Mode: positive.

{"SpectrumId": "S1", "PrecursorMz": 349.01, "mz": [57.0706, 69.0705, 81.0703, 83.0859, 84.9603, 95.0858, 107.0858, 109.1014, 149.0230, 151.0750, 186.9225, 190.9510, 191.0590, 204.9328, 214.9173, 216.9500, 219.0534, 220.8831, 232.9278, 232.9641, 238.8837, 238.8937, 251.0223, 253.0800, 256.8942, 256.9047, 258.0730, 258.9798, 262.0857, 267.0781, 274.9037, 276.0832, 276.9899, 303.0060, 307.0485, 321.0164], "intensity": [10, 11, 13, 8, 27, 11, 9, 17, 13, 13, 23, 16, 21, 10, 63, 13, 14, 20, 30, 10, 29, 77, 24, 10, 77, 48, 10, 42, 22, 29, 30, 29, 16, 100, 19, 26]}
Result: Fragments with one fitting formula: 109.1014 C8H13+, 107.0858 C8H11+, 95.0858 C7H11+. Eluted at 69.8 min.

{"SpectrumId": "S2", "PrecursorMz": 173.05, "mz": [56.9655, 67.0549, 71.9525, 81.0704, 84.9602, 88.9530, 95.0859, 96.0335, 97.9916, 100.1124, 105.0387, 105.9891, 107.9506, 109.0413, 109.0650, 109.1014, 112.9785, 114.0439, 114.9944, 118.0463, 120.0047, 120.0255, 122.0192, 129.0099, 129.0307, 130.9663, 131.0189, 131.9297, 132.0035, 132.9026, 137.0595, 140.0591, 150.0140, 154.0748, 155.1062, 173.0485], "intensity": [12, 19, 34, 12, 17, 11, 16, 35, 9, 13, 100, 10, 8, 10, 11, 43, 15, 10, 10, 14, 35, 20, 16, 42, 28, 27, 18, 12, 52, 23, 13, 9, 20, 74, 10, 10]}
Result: Fragments with one fitting formula: 109.0650 C7H9O+, 95.0859 C7H11+. Eluted at 69.9 min.

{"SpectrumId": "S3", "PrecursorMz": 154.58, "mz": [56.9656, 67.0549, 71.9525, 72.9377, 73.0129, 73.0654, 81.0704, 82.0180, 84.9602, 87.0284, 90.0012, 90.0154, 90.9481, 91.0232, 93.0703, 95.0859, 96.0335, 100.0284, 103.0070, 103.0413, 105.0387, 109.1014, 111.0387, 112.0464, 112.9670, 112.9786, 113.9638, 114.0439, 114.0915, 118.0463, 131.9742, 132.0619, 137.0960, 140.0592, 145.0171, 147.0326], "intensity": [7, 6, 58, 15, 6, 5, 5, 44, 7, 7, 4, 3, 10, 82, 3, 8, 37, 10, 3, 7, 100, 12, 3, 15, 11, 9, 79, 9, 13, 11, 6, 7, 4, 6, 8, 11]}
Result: Not annotated. Eluted at 69.9 min.

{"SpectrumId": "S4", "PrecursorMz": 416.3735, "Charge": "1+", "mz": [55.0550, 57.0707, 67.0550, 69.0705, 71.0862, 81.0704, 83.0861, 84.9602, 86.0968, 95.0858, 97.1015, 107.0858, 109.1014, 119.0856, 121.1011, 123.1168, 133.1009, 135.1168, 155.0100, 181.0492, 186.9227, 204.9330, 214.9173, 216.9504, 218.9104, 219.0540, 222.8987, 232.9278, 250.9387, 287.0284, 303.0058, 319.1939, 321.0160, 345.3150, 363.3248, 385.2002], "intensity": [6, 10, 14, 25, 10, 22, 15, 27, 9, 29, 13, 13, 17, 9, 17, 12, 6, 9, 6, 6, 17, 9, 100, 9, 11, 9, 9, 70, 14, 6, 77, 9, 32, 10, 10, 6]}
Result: Fragments with one fitting formula: 135.1168 C10H15+, 133.1009 C10H13+, 123.1168 C9H15+, 121.1011 C9H13+, 119.0856 C9H11+, 109.1014 C8H13+, 107.0858 C8H11+, 97.1015 C7H13+, 95.0858 C7H11+. Eluted at 69.9 min.

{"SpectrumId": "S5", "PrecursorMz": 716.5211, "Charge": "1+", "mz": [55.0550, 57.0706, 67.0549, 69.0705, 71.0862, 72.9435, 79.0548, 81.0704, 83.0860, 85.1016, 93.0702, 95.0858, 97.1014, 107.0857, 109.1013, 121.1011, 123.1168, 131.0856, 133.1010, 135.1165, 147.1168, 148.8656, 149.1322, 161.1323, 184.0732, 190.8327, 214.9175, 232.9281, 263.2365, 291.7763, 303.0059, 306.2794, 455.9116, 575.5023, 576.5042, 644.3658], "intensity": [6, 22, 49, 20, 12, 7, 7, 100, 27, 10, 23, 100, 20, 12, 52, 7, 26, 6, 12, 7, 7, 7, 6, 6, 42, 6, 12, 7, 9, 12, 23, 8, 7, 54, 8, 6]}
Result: Fragments with one fitting formula: 161.1323 C12H17+, 149.1322 C11H17+, 147.1168 C11H15+, 135.1165 C10H15+, 133.1010 C10H13+, 131.0856 C10H11+, 123.1168 C9H15+, 121.1011 C9H13+, 109.1013 C8H13+, 107.0857 C8H11+, 97.1014 C7H13+, 95.0858 C7H11+, 93.0702 C7H9+. Eluted at 69.9 min.

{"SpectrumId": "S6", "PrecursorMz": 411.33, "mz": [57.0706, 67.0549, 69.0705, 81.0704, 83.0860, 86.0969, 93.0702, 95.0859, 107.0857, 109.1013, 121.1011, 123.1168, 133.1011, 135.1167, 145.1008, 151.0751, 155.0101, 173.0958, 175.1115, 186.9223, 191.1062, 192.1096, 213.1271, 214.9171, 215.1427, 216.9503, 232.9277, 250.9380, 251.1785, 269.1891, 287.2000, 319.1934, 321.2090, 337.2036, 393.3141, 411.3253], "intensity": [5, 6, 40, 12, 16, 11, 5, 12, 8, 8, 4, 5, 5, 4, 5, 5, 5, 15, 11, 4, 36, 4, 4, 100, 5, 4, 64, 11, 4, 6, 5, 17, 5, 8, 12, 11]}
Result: Fragments with one fitting formula: 151.0751 C9H11O2+, 145.1008 C11H13+, 109.1013 C8H13+, 107.0857 C8H11+, 95.0859 C7H11+. Eluted at 69.9 min.

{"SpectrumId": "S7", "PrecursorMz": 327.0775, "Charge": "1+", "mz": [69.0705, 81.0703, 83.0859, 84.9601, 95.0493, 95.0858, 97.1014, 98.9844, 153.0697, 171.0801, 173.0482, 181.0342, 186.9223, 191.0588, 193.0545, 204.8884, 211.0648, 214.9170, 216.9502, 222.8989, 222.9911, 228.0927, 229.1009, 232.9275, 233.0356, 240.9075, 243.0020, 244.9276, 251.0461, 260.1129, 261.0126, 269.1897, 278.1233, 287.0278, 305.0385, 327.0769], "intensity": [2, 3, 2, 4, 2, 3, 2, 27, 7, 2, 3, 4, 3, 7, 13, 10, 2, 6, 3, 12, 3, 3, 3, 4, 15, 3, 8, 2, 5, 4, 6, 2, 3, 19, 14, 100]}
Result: Fragments with one fitting formula: 97.1014 C7H13+, 95.0858 C7H11+, 95.0493 C6H7O+. Eluted at 69.9 min.

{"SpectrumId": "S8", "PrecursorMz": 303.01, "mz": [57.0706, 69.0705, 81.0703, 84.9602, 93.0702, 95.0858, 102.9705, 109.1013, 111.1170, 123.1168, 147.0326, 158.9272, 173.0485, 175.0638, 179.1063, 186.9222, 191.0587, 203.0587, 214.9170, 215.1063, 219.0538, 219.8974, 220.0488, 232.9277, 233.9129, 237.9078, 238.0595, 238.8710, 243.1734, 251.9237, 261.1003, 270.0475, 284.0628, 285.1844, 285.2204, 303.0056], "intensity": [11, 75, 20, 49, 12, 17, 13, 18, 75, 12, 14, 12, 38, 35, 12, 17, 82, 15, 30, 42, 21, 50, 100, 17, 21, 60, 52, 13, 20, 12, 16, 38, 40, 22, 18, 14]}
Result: Fragments with one fitting formula: 95.0858 C7H11+, 93.0702 C7H9+. Eluted at 69.9 min.

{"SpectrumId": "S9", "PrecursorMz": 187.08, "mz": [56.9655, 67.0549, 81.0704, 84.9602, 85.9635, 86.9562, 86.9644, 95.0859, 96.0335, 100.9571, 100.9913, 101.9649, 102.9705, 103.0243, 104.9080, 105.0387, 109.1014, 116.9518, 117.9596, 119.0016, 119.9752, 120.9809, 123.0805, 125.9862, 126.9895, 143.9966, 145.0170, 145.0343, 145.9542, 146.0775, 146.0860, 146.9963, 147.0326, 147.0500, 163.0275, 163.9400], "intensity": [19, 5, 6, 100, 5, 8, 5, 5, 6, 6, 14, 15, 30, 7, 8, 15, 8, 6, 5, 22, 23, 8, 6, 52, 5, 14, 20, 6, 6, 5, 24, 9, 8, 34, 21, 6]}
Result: Fragments with one fitting formula: 123.0805 C8H11O+, 109.1014 C8H13+, 95.0859 C7H11+. Eluted at 70.0 min.

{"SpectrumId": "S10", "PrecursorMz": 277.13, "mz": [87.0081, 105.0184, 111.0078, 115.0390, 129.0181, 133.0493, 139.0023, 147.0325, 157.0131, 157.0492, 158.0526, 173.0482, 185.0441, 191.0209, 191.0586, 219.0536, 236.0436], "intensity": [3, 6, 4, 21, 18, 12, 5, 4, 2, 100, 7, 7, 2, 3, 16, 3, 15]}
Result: Fragments with one fitting formula: 129.0181 C5H5O4+, 115.0390 C5H7O3+, 105.0184 C3H5O4+. Eluted at 70.0 min.

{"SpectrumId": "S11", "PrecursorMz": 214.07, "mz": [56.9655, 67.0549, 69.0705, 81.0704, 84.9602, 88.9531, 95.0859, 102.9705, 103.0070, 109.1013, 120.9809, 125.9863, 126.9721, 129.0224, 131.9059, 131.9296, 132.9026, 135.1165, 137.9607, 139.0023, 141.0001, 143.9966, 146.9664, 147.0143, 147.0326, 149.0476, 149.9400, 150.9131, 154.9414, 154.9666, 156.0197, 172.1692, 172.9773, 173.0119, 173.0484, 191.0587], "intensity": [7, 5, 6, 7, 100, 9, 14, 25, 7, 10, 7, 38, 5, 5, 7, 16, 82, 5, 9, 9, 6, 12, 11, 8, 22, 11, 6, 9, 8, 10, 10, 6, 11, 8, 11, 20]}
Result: Unassigned. Eluted at 70.0 min.

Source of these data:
Organism: Aspergillus wentii
Mass spectrometer: Q Exactive
Study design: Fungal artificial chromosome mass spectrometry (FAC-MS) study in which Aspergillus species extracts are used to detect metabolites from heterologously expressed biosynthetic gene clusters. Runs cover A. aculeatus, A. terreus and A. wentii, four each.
Title: FAC-MS A terreus
Repository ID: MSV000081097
